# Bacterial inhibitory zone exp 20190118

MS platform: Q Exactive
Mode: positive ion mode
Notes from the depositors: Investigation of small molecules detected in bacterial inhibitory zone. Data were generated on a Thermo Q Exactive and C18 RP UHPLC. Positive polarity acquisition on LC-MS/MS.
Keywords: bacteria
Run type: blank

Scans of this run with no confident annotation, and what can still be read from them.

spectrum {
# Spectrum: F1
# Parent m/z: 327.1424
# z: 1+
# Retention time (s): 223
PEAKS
80.024: 36
83.011: 33
89.060: 35
95.086: 46 [C7H11+]
121.062: 444 [C6H10NaO+]
123.042: 680
125.021: 109 [C4H6NaO3+]
137.057: 1000 [C6H10NaO2+ (C8H14O5 lost)]
139.073: 69 [C6H12NaO2+ (C8H12O5 lost)]
163.073: 48 [C8H12NaO2+ (C6H12O5 lost)]
164.081: 184
165.052: 40 [C7H10NaO3+ (C7H14O4 lost)]
179.068: 102 [C8H12NaO3+ (C6H12O4 lost)]
181.084: 59 [C8H14NaO3+ (C6H10O4 lost)]
195.100: 52 [C9H16NaO3+ (C5H8O4 lost)]
196.071: 40
197.079: 963 [C8H14NaO4+ (C6H10O3 lost)]
205.834: 38
222.022: 58
224.018: 63
253.105: 161 [C11H18NaO5+ (C3H6O2 lost)]
273.091: 38
281.021: 47
327.141: 466 [C14H24NaO7+ precursor]
}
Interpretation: Ion C14H24NaO7+, likely [M+Na]+ of C14H24O7; structure open.

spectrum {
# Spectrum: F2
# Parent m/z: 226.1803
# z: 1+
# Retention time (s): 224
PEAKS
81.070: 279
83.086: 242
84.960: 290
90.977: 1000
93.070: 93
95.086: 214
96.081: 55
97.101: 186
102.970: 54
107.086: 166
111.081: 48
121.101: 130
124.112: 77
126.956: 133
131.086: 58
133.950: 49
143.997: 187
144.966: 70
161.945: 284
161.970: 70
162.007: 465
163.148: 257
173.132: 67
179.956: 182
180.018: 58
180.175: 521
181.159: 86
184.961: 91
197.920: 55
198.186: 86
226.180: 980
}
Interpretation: Composition C13H24NO2+; not identified further. This scan alone may not settle the call.

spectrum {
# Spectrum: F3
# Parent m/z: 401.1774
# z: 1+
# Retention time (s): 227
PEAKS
89.981: 57
91.105: 55
99.044: 83 [C5H7O2+]
111.082: 68
121.063: 280 [C6H10NaO+]
123.042: 1000
123.081: 73
125.021: 82 [C4H6NaO3+]
137.057: 782 [C6H10NaO2+]
155.935: 62
164.081: 112
165.053: 93 [C7H10NaO3+]
179.068: 152 [C8H12NaO3+]
197.078: 411 [C8H14NaO4+]
211.094: 505 [C9H16NaO4+ (C8H14O5 lost)]
271.115: 363 [C11H20NaO6+ (C6H10O3 lost)]
295.154: 71 [C16H23O5+ (CH7NaO4 lost)]
401.176: 230 [C17H30NaO9+ precursor]
}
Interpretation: Ion C17H30NaO9+, likely [M+Na]+ of C17H30O9; structure open. This scan alone may not settle the call.

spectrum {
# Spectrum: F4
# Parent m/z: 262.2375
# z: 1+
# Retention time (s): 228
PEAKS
88.076: 45 [C4H10NO+ (C10H22O2 lost)]
90.977: 169
97.065: 22 [C6H9O+ (C8H23NO2 lost)]
99.044: 14
99.080: 77 [C6H11O+ (C8H21NO2 lost)]
101.060: 56 [C5H9O2+ (C9H23NO lost)]
109.065: 65 [C7H9O+ (C7H23NO2 lost)]
111.080: 18 [C7H11O+ (C7H21NO2 lost)]
113.060: 42 [C6H9O2+ (C8H23NO lost)]
118.086: 38 [C5H12NO2+ (C9H20O lost)]
122.081: 79 [C4H12NO3+ (C10H20 lost)]
123.080: 45
127.075: 89 [C7H11O2+ (C7H21NO lost)]
140.140: 12
163.113: 16
167.106: 24
169.086: 143
214.217: 372 [C13H28NO+ (CH4O2 lost)]
220.857: 15
227.128: 36
244.226: 18 [C14H30NO2+ (H2O lost)]
262.238: 1000 [C14H32NO3+ precursor]
}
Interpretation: Tentative composition C14H32NO3+.
Ranked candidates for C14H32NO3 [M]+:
- CCCCCCCCCC[N+](O)(CCO)CCO (in silico) 14%
- none of these 86%

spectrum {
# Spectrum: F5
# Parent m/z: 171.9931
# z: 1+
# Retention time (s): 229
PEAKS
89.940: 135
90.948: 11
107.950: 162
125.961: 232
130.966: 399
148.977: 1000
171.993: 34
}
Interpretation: Reads as inorganic or metal-containing ion.

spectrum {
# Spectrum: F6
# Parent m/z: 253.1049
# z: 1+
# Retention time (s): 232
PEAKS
97.065: 62 [C6H9O+ (C5H9NaO4 lost)]
107.086: 50 [C8H11+ (C3H7NaO5 lost)]
109.101: 33
111.081: 49 [C7H11O+ (C4H7NaO4 lost)]
115.913: 32
121.063: 88 [C6H10NaO+ (C5H8O4 lost)]
123.042: 1000
123.081: 110
125.021: 149 [C4H6NaO3+ (C7H12O2 lost)]
137.058: 257 [C6H10NaO2+ (C5H8O3 lost)]
147.853: 31
163.073: 36
164.080: 44
165.089: 51 [C8H14NaO2+ (C3H4O3 lost)]
175.112: 65
177.128: 51
179.068: 302 [C8H12NaO3+ (C3H6O2 lost)]
179.104: 32
181.084: 75 [C8H14NaO3+ (C3H4O2 lost)]
189.130: 35
195.100: 392 [C9H16NaO3+ (C2H2O2 lost)]
253.105: 649 [C11H18NaO5+ precursor]
}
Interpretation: Ion C11H18NaO5+, likely [M+Na]+ of C11H18O5; structure open.

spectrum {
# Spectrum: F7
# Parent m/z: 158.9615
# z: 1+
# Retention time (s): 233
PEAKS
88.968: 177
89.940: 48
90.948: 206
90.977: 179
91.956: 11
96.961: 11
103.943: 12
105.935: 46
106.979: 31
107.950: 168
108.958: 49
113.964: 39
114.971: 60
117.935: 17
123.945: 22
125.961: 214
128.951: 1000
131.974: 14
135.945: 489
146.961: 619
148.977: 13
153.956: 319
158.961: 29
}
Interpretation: Reads as inorganic or metal-containing ion.

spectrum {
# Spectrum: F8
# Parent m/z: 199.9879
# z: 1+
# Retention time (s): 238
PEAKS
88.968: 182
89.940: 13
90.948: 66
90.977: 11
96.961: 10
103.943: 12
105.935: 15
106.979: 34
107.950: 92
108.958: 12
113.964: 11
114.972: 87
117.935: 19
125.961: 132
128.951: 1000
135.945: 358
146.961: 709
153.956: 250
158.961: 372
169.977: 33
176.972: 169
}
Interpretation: Reads as inorganic or metal-containing ion.

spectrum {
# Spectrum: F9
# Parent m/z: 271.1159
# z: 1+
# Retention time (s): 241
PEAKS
81.070: 124 [C6H9+ (C5H11NaO6 lost)]
83.086: 106 [C6H11+ (C5H9NaO6 lost)]
93.070: 93 [C7H9+ (C4H11NaO6 lost)]
95.086: 168 [C7H11+ (C4H9NaO6 lost)]
97.065: 290 [C6H9O+ (C5H11NaO5 lost)]
99.044: 78 [C5H7O2+ (C6H13NaO4 lost)]
101.060: 123 [C5H9O2+ (C6H11NaO4 lost)]
107.085: 76 [C8H11+ (C3H9NaO6 lost)]
109.101: 73 [C8H13+ (C3H7NaO6 lost)]
111.080: 244 [C7H11O+ (C4H9NaO5 lost)]
113.060: 227 [C6H9O2+ (C5H11NaO4 lost)]
115.075: 97 [C6H11O2+ (C5H9NaO4 lost)]
119.085: 76 [C9H11+ (C2H9NaO6 lost)]
121.101: 159 [C9H13+ (C2H7NaO6 lost)]
123.042: 689
123.080: 233
123.117: 73 [C9H15+ (C2H5NaO6 lost)]
123.919: 69
125.021: 88 [C4H6NaO3+ (C7H14O3 lost)]
125.096: 86 [C8H13O+ (C3H7NaO5 lost)]
133.857: 83
137.058: 216 [C6H10NaO2+ (C5H10O4 lost)]
137.096: 101 [C9H13O+ (C2H7NaO5 lost)]
179.067: 88
197.078: 640 [C8H14NaO4+ (C3H6O2 lost)]
271.116: 1000 [C11H20NaO6+ precursor]
}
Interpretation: Ion C11H20NaO6+, likely [M+Na]+ of C11H20O6; structure open.

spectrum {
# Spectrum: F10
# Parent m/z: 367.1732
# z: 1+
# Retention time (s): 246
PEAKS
90.976: 64
121.063: 166 [C6H10NaO+]
123.042: 812
123.080: 94
137.057: 439 [C6H10NaO2+]
164.081: 75
177.089: 79 [C9H14NaO2+ (C8H14O5 lost)]
179.068: 296 [C8H12NaO3+ (C9H16O4 lost)]
181.083: 163 [C8H14NaO3+ (C9H14O4 lost)]
192.224: 72
193.084: 193 [C9H14NaO3+ (C8H14O4 lost)]
195.099: 158 [C9H16NaO3+ (C8H12O4 lost)]
197.078: 67 [C8H14NaO4+ (C9H14O3 lost)]
216.261: 62
221.114: 106 [C11H18NaO3+ (C6H10O4 lost)]
223.168: 65 [C14H23O2+ (C3H5NaO5 lost)]
235.094: 77 [C11H16NaO4+ (C6H12O3 lost)]
235.131: 138 [C12H20NaO3+ (C5H8O4 lost)]
237.110: 779 [C11H18NaO4+ (C6H10O3 lost)]
251.129: 68 [C14H19O4+ (C3H9NaO3 lost)]
253.104: 93 [C11H18NaO5+ (C6H10O2 lost)]
253.775: 64
254.956: 65
265.144: 65 [C15H21O4+ (C2H7NaO3 lost)]
293.137: 201
309.166: 141 [C15H26NaO5+ (C2H2O2 lost)]
362.702: 74
367.172: 1000 [C17H28NaO7+ precursor]
}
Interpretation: Ion C17H28NaO7+, likely [M+Na]+ of C17H28O7; structure open.

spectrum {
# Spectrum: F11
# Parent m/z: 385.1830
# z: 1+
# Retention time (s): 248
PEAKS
90.976: 57
121.062: 116 [C6H10NaO+]
123.042: 1000
123.080: 127
137.058: 392 [C6H10NaO2+]
139.074: 90 [C6H12NaO2+]
165.053: 75
177.089: 78 [C9H14NaO2+]
179.104: 74 [C9H16NaO2+]
181.083: 193 [C8H14NaO3+]
183.063: 84 [C7H12NaO4+]
193.084: 118 [C9H14NaO3+ (C8H16O5 lost)]
195.099: 101 [C9H16NaO3+ (C8H14O5 lost)]
197.078: 359 [C8H14NaO4+ (C9H16O4 lost)]
211.094: 74 [C9H16NaO4+ (C8H14O4 lost)]
223.094: 73 [C10H16NaO4+ (C7H14O4 lost)]
237.109: 379 [C11H18NaO4+ (C6H12O4 lost)]
238.933: 65
251.124: 81
255.121: 219 [C11H20NaO5+ (C6H10O3 lost)]
272.138: 69
311.145: 265 [C14H24NaO6+ (C3H6O2 lost)]
385.183: 685 [C17H30NaO8+ precursor]
}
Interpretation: Tentative composition C17H30NaO8+.

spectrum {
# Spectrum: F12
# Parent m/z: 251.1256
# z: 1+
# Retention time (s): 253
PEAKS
109.101: 15
123.042: 31
123.080: 67
193.084: 754 [C9H14NaO3+ (C3H6O lost)]
227.955: 27
233.116: 24
251.125: 1000 [C12H20NaO4+ precursor]
}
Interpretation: Ion C12H20NaO4+, likely [M+Na]+ of C12H20O4; structure open.

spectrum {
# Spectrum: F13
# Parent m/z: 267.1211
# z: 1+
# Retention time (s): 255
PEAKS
84.026: 26
87.908: 27
90.977: 57
95.086: 40 [C7H11+ (C5H9NaO5 lost)]
109.065: 62 [C7H9O+ (C5H11NaO4 lost)]
109.101: 29 [C8H13+ (C4H7NaO5 lost)]
111.080: 30 [C7H11O+ (C5H9NaO4 lost)]
113.059: 32 [C6H9O2+ (C6H11NaO3 lost)]
123.042: 147
123.080: 88
125.097: 31
137.057: 102 [C6H10NaO2+ (C6H10O3 lost)]
153.091: 33 [C9H13O2+ (C3H7NaO3 lost)]
161.133: 38
163.074: 37 [C8H12NaO2+ (C4H8O3 lost)]
169.048: 38 [C6H10NaO4+ (C6H10O lost)]
169.086: 60 [C9H13O3+ (C3H7NaO2 lost)]
179.068: 52 [C8H12NaO3+ (C4H8O2 lost)]
179.105: 92 [C9H16NaO2+ (C3H4O3 lost)]
181.084: 33 [C8H14NaO3+ (C4H6O2 lost)]
191.067: 31 [C9H12NaO3+ (C3H8O2 lost)]
193.084: 152 [C9H14NaO3+ (C3H6O2 lost)]
209.078: 263 [C9H14NaO4+ (C3H6O lost)]
209.117: 46 [C12H17O3+ (H3NaO2 lost)]
209.151: 32
221.115: 36 [C11H18NaO3+ (CH2O2 lost)]
225.916: 40
267.120: 1000 [C12H20NaO5+ precursor]
}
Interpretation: Ion C12H20NaO5+, likely [M+Na]+ of C12H20O5; structure open.

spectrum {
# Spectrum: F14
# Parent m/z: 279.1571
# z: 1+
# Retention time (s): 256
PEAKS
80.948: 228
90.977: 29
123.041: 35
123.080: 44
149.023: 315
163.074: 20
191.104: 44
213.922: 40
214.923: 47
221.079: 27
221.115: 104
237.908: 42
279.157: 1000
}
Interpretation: Tentative composition C14H24NaO4+. This ion alone may not settle the call.

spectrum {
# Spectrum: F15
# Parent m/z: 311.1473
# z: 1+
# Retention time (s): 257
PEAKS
80.023: 45
85.065: 28
90.977: 27
95.047: 63 [C4H8NaO+]
97.065: 35 [C6H9O+]
99.044: 59 [C5H7O2+]
109.101: 35 [C8H13+]
111.081: 32
121.062: 84 [C6H10NaO+ (C8H14O5 lost)]
123.042: 827
123.080: 54
123.117: 31
125.021: 62 [C4H6NaO3+ (C10H18O3 lost)]
137.057: 212 [C6H10NaO2+ (C8H14O4 lost)]
138.065: 48
139.074: 44 [C6H12NaO2+ (C8H12O4 lost)]
153.053: 39 [C6H10NaO3+ (C8H14O3 lost)]
163.074: 37 [C8H12NaO2+ (C6H12O4 lost)]
164.080: 54
175.034: 27
177.090: 40
179.068: 200 [C8H12NaO3+ (C6H12O3 lost)]
181.084: 400 [C8H14NaO3+ (C6H10O3 lost)]
185.070: 27
189.994: 28
193.084: 162 [C9H14NaO3+ (C5H10O3 lost)]
195.100: 64 [C9H16NaO3+ (C5H8O3 lost)]
197.078: 60 [C8H14NaO4+ (C6H10O2 lost)]
213.146: 29
221.113: 30
223.094: 63 [C10H16NaO4+ (C4H8O2 lost)]
237.110: 669 [C11H18NaO4+ (C3H6O2 lost)]
251.125: 54 [C12H20NaO4+ (C2H4O2 lost)]
253.105: 60 [C11H18NaO5+ (C3H6O lost)]
253.141: 74 [C12H22NaO4+ (C2H2O2 lost)]
311.146: 1000 [C14H24NaO6+ precursor]
}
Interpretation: Ion C14H24NaO6+, likely [M+Na]+ of C14H24O6; structure open.
